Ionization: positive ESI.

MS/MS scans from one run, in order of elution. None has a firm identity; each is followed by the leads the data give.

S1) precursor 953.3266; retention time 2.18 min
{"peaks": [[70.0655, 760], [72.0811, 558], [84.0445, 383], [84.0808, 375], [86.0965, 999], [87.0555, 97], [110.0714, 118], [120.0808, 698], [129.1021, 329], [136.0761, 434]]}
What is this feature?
Unassigned.

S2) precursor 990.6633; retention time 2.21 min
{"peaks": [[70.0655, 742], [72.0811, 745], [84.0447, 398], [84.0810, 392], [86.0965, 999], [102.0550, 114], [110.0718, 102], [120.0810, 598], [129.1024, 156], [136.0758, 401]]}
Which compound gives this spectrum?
No confident match or formula.

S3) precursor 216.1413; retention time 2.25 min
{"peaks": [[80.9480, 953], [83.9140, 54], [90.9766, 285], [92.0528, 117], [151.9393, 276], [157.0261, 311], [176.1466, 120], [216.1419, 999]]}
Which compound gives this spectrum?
Best ion formula, uncertain: C11H22NOS+. This scan alone may not settle the call. Much of the strong signal is not assigned to this ion.

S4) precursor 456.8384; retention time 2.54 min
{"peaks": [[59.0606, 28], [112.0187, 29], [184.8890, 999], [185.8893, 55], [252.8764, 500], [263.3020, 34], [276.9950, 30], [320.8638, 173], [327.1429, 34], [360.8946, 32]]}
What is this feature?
Reads as inorganic or metal-containing ion.

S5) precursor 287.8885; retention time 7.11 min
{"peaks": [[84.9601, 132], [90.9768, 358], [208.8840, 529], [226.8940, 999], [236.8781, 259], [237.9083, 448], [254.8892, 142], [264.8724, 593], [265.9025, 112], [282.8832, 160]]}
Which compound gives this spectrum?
Reads as inorganic or metal-containing ion.
